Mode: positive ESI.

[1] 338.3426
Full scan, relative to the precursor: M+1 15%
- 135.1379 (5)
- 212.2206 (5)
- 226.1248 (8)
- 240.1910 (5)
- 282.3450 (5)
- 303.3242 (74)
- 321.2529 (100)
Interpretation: Ion formula C22H44NO+; adduct and structure open. This scan alone may not settle the call. Some main peaks are unassigned, so the spectrum may be mixed. Retention time: 2443 s. CE 35.

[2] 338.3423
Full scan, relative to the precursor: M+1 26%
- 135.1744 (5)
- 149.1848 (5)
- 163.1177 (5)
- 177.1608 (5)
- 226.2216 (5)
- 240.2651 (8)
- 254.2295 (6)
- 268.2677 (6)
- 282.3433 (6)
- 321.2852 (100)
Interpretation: Tentative composition C22H44NO+. This scan alone may not settle the call. Some main peaks are unassigned, so the spectrum may be mixed. Retention time: 2453 s. CE 35.

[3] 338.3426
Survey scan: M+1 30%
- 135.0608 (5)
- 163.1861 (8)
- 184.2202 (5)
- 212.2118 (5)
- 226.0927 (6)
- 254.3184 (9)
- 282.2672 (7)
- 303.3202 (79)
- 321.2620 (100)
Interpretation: Ion formula C22H44NO+; adduct and structure open. This scan alone may not settle the call. Some main peaks are unassigned, so the spectrum may be mixed. Retention time: 2439 s. CE 35.

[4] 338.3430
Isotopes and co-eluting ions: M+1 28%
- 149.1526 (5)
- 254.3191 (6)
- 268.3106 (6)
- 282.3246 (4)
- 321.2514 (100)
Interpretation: Ion formula C22H44NO+; adduct and structure open. This scan alone may not settle the call. Some main peaks are unassigned, so the spectrum may be mixed. Retention time: 2436 s. CE 35.

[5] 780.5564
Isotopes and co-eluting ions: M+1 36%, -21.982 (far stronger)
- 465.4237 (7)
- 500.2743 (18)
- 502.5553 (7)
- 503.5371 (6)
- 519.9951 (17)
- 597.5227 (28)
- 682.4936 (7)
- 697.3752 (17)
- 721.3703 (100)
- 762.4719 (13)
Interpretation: Tentative composition C44H79NO8P+. Some main peaks are unassigned, so the spectrum may be mixed. Retention time: 2434 s. CE 35.

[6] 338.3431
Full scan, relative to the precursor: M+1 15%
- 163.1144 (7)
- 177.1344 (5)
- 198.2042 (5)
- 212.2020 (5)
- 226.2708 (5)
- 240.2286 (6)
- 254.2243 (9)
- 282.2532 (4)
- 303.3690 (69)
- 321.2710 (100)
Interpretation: Ion formula C22H44NO+; adduct and structure open. This scan alone may not settle the call. Some main peaks are unassigned, so the spectrum may be mixed. Retention time: 2450 s. CE 35.

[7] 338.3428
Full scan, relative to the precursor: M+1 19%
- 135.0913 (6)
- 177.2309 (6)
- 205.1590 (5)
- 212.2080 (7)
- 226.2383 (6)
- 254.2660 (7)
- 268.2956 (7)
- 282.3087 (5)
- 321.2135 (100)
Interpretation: Tentative composition C22H44NO+. This scan alone may not settle the call. Some main peaks are unassigned, so the spectrum may be mixed. Retention time: 2456 s. CE 35.

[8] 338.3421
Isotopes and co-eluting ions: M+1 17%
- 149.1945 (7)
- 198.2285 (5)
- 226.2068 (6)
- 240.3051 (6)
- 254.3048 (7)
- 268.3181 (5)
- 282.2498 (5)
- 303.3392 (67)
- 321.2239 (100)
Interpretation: Ion formula C22H44NO+; adduct and structure open. This scan alone may not settle the call. Some main peaks are unassigned, so the spectrum may be mixed. Retention time: 2434 s. CE 35.

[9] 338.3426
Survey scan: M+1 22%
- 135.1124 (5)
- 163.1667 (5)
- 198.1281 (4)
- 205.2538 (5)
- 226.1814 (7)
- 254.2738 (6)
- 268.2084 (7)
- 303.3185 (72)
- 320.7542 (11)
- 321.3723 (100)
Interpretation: Ion formula C22H44NO+; adduct and structure open. This scan alone may not settle the call. Some main peaks are unassigned, so the spectrum may be mixed. Retention time: 2441 s. CE 35.

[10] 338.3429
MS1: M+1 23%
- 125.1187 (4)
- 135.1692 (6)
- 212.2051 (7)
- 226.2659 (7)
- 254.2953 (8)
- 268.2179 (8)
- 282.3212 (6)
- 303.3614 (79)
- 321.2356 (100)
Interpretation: Tentative composition C22H44NO+. This scan alone may not settle the call. Some main peaks are unassigned, so the spectrum may be mixed. Retention time: 2458 s. CE 35.

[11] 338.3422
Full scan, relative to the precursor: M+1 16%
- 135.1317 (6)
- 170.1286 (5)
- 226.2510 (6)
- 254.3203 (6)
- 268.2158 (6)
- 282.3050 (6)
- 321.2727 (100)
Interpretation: Ion formula C22H44NO+; adduct and structure open. This scan alone may not settle the call. Some main peaks are unassigned, so the spectrum may be mixed. Retention time: 2447 s. CE 35.

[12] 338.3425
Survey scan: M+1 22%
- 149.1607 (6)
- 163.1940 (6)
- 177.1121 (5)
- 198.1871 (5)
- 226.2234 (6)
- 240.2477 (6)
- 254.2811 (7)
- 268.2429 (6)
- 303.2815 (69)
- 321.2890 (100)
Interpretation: Ion formula C22H44NO+; adduct and structure open. This scan alone may not settle the call. Some main peaks are unassigned, so the spectrum may be mixed. Retention time: 2445 s. CE 35.

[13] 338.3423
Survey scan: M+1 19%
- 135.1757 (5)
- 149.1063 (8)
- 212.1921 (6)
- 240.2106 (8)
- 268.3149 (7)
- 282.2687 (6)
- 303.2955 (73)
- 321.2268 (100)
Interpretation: Ion formula C22H44NO+; adduct and structure open. This scan alone may not settle the call. Some main peaks are unassigned, so the spectrum may be mixed. Retention time: 2449 s. CE 35.

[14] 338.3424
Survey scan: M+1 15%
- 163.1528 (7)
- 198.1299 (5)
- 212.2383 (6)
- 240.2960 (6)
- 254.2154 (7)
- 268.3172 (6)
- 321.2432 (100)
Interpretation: Ion formula C22H44NO+; adduct and structure open. This scan alone may not settle the call. Some main peaks are unassigned, so the spectrum may be mixed. Retention time: 2437 s. CE 35.

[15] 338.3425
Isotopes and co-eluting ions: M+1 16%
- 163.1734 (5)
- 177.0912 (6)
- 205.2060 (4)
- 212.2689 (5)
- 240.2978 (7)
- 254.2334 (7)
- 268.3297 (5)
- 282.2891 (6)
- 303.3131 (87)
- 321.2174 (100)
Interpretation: Tentative composition C22H44NO+. This scan alone may not settle the call. Some main peaks are unassigned, so the spectrum may be mixed. Retention time: 2455 s. CE 35.

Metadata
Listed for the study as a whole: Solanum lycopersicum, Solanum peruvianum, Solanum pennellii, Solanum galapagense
Instrument: LTQ-FT (Thermo Fisher Scientific)
This injection: organism: Solanum galapagense; tissue: fruit; cultivar: LA1408
Dataset: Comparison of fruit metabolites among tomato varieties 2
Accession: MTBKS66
